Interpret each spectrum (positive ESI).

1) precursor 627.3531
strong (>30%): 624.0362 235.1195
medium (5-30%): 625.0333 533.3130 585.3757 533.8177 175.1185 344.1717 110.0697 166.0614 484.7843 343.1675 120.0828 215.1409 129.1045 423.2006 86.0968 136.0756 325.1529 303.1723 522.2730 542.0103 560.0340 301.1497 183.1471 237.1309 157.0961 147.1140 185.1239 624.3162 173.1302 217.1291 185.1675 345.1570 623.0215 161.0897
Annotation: By mass alone: 136.0756 C8H10NO+, 86.0968 C5H12N+. Elutes at 221 s.

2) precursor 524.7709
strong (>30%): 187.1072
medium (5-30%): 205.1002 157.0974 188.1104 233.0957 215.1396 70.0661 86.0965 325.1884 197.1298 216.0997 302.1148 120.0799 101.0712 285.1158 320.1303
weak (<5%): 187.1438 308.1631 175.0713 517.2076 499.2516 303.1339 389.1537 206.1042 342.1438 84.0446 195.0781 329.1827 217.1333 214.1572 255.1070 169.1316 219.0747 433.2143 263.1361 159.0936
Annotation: By mass alone: 157.0974 C7H13N2O2+, 101.0712 C4H9N2O+, 86.0965 C5H12N+. Elutes at 217 s.

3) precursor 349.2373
strong (>30%): 253.1951 [C19H25+ (C2H8O4 lost)] 271.2056 [C19H27O+ (C2H6O3 lost)] 149.1331 [C11H17+] 175.1111 [C12H15O+] 331.2268 [C21H31O3+ (H2O lost)] 295.2066 [C21H27O+ (3 H2O lost)] 161.0947
medium (5-30%): 147.1170 [C11H15+] 105.0713 107.0846 159.1151 145.1020 [C11H13+] 143.0846 [C11H11+] 157.1026 173.0974 133.1013 [C10H13+] 163.1115 [C11H15O+] 93.0697 [C7H9+] 313.2147 189.1274 [C13H17O+] 131.0854 [C10H11+] 254.2020 119.0868 173.1307 135.1173 [C10H15+] 81.0699 [C6H9+] 265.1934 197.1317 150.1359 95.0841 283.2069 213.1304 277.1973 285.2189 155.0869 225.1598
Annotation: Likely formula C21H32O4 ([M+H]+, ion C21H33O4+). Likely class: Steroids and steroid derivatives. Estimated probability 0.80. Elutes at 235 s.
Candidates for C21H32O4 [M+H]+, with the chance of each: CC(=O)C1(O)CCC2C3CCC4CC(O)CCC4(C)C3C(=O)CC21C (0.44); Alfadolone, CC12CC(=O)C3C(CCC4CC(O)CCC43C)C1CCC2C(=O)CO (0.30); CC(=O)C1(O)CCC2C3CC(=O)C4CC(O)CCC4(C)C3CCC21C (0.06); other (0.20)

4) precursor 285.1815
strong (>30%): 126.0909 [C7H12NO+]
medium (5-30%): 108.0814 [C7H10N+] 81.0703 [C6H9+] 98.0963 [C6H12N+] 84.0441 [C4H6NO+] 252.1611 158.1190 127.0923 86.0944
weak (<5%): 79.0546 [C6H7+] 145.1002 197.1306 84.0804 [C5H10N+] 257.1852 [C13H25N2O3+ (CO lost)] 140.1081 [C8H14NO+] 70.0259 153.0710
Annotation: Likely formula C14H24N2O4 ([M+H]+, ion C14H25N2O4+). Likely class: Carboxylic acids and derivatives. Estimated probability 0.80. Elutes at 216 s.

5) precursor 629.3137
strong (>30%): 243.1333 [C11H19N2O4+] 197.1281 [C10H17N2O2+] 185.1286 [C9H17N2O2+] 228.1344 [C10H18N3O3+] 86.0965 [C5H12N+] 169.1331 [C9H17N2O+] 215.1402 198.1124 [C10H16NO3+] 296.1956 [C13H24N6O2+•] 327.2034 [C15H27N4O4+] 601.3203 [C26H45N6O10+ (CO lost)] 157.1335 [C8H17N2O+] 274.1052 [C12H18O7+•] 256.0935 [C10H14N3O5+] 328.2187 [C11H30N5O6+] 342.1670 [C15H24N3O6+] 318.1447 [C16H20N3O4+] 225.1247 413.2727 [C15H37N6O7+] 412.2536 [C18H38NO9+]
medium (5-30%): 217.1539 284.1955 [C12H24N6O2+•] 629.3157 [C27H45N6O11+ precursor] 200.1376 300.1569 [C15H24O6+•] 136.0766 [C8H10NO+] 187.0748 [C12H11O2+] 147.0754 180.1018 [C10H14NO2+] 260.1602 [C11H22N3O4+] 341.1808 [C14H29O9+] 244.1368 372.1809 [C21H26NO5+] 193.0984 255.1326 [C10H17N5O3+•] 369.1745
Annotation: Likely formula C27H44N6O11 ([M+H]+, ion C27H45N6O11+). A better scan would help confirm this. Estimated probability 0.90. Elutes at 215 s.

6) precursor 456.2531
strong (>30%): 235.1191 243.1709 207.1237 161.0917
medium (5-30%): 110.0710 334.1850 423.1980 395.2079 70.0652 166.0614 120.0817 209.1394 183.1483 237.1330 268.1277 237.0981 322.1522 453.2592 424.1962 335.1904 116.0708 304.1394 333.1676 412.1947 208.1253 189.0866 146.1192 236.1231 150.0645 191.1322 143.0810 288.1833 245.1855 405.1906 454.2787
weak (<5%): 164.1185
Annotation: By mass alone: 161.0917 C6H13N2O3+, 116.0708 C5H10NO2+, 110.0710 C5H8N3+, 70.0652 C4H8N+. Elutes at 238 s.

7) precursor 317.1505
strong (>30%): 124.0754 [C7H10NO+]
medium (5-30%): 96.0811 [C6H10N+] 146.0956 [C10H12N+] 289.1559 106.0645 [C7H8N+] 270.2042 152.0708 [C8H10NO2+] 150.0910 [C9H12NO+] 252.1965
weak (<5%): 125.0800 241.0953 107.0695 317.1490 [C17H21N2O4+ precursor] 97.0840 256.0990 120.0798 283.1071 134.0588 150.0704 240.0879 213.1019 156.0803 271.2060 226.0719 253.2046 195.0952 315.1978 192.0997 290.1511
Annotation: Likely formula C17H20N2O4 ([M+H]+, ion C17H21N2O4+). Likely class: Carboxylic acids and derivatives. Estimated probability 0.90. Elutes at 217 s.

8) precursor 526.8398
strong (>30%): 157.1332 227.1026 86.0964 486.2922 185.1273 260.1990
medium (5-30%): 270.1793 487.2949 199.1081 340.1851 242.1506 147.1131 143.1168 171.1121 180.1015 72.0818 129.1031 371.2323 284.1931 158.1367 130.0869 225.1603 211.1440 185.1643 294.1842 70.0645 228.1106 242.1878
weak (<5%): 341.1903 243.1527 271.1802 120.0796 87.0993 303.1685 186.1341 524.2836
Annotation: By mass alone: 157.1332 C8H17N2O+, 147.1131 C6H15N2O2+, 86.0964 C5H12N+. Elutes at 241 s.

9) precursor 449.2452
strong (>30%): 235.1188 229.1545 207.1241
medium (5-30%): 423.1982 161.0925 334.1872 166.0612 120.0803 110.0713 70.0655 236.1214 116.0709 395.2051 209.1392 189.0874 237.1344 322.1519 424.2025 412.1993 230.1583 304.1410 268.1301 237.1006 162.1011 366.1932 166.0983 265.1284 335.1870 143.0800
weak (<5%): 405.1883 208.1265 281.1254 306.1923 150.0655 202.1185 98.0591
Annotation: Likely magnesium adduct ion: MgC17H37N4O8+. Estimated probability 0.81. Elutes at 222 s.

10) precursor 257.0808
strong (>30%): 255.0652 199.0754 [C13H11O2+ (C2H2O2 lost)]
medium (5-30%): 137.0232 [C7H5O3+] 123.0440 [C7H7O2+] 107.0490 [C7H7O+] 227.0705 [C14H11O3+ (CH2O lost)] 95.0492 [C6H7O+] 181.0649 [C13H9O+ (C2H4O3 lost)] 163.0390 [C9H7O3+ (C6H6O lost)] 135.0437 [C8H7O2+] 153.0699 [C12H9+] 237.0542 91.0542 [C7H7+ benzyl/tropylium] 200.0790
weak (<5%): 157.0642 [C11H9O+] 171.0806 [C12H11O+ (C3H2O3 lost)] 182.0693 119.0491 121.0286 152.0629 228.0743 145.0287 128.0624 129.0693 121.0645 209.0611 138.0261 184.0519 165.0693 149.0234 77.0386
Annotation: Likely Dihydrodaidzein, O=C1c2ccc(O)cc2OCC1c1ccc(O)cc1 (C15H12O4, [M+H]+). Likely class: Isoflavonoids. Estimated probability 0.78. Elutes at 243 s.
Candidates for C15H12O4 [M+H]+, with the chance of each: Dihydrodaidzein, O=C1c2ccc(O)cc2OCC1c1ccc(O)cc1 (0.78); isoliquiritigenin, O=C(C=Cc1ccc(O)cc1)c1ccc(O)cc1O (0.04); 5-hydroxy-3-(4-hydroxyphenyl)-2,3-dihydrochromen-4-one, O=C1c2c(O)cccc2OCC1c1ccc(O)cc1 (0.03); other (0.15)

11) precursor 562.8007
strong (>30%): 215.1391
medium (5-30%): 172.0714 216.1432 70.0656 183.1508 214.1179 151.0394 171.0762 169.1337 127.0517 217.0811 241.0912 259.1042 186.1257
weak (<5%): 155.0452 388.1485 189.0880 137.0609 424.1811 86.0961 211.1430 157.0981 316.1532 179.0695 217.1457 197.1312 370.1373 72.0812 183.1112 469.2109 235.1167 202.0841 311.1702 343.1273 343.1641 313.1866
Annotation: By mass alone: 172.0714 C6H10N3O3+, 171.0762 C7H11N2O3+, 169.1337 C9H17N2O+, 70.0656 C4H8N+. Elutes at 230 s.

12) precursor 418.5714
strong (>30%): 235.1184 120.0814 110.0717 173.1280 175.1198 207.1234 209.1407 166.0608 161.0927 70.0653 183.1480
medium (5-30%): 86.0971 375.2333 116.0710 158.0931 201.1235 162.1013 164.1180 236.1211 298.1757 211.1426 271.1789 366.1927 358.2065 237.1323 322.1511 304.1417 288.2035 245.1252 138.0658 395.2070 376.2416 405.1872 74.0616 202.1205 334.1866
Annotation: By mass alone: 166.0608 C7H8N3O2+, 164.1180 C9H14N3+, 161.0927 C6H13N2O3+, 138.0658 C6H8N3O+, 120.0814 C8H10N+, 116.0710 C5H10NO2+, 110.0717 C5H8N3+, 70.0653 C4H8N+. Elutes at 218 s.

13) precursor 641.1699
strong (>30%): 181.0492 [C9H9O4+]
medium (5-30%): 167.0700 [C9H11O3+] 209.0802 [C11H13O4+] 182.0530
weak (<5%): 242.1506 86.0968 210.0846 185.1289 345.1432 426.2715 168.0724
Annotation: Likely formula C28H32O17 ([M+H]+, ion C28H33O17+). Another ion of the same compound would help confirm this. Estimated probability 0.78. Elutes at 227 s.

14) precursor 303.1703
strong (>30%): 180.1025 [C10H14NO2+]
medium (5-30%): 124.0785 138.0923 [C8H12NO+] 120.0805 [C8H10N+] 243.1118 244.0944 136.1132 219.1376 [C14H19O2+ (C3H4N2O lost)] 184.1707 121.0889 122.0607 [C7H8NO+] 96.0827 165.0741 158.0942 149.0182 181.1016 [C14H13+] 144.0795
Annotation: Tentative composition C17H23N2O3+. Estimated probability 0.53. Elutes at 225 s.

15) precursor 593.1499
strong (>30%): 181.0497 [C9H9O4+] 137.0587
medium (5-30%): 179.0697 [C10H11O3+] 151.0387 [C8H7O3+] 182.0538 233.1686 219.1524 136.0722 215.1400 86.0968 212.1006 181.0983 180.0734 120.0802
weak (<5%): 213.1638 [C16H21+] 260.1974 180.1015 200.1343 159.0952 344.1807 229.1508 589.8056 84.0443 167.0715 228.1340 211.1405 143.0771
Annotation: Tentative composition C27H29O15+. A better scan would help confirm this. Estimated probability 0.82. Elutes at 232 s.

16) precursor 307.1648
strong (>30%): 136.0767 [C8H10NO+] 164.0708 [C9H10NO2+] 138.0895
medium (5-30%): 124.0758 [C7H10NO+] 137.0443 93.0689 165.0764 152.0726 137.0791 107.0504 91.0549 [C7H7+] 121.0613 [C3H9N2O3+] 305.1865
weak (<5%): 218.8711 126.0881 129.0703 [C10H9+]
Annotation: Tentative composition C16H23N2O4+. A better scan would help confirm this. Estimated probability 0.56. Elutes at 217 s.

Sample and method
Species: Acinonyx jubatus
Acquired on: maXis
Preparation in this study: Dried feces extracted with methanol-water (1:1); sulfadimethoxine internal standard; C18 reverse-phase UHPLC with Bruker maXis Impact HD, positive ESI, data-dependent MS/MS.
Sample metadata: treatment: original diet (Special Beef); health: healthy; method: C18 positive ESI maXis; material: feces
Title: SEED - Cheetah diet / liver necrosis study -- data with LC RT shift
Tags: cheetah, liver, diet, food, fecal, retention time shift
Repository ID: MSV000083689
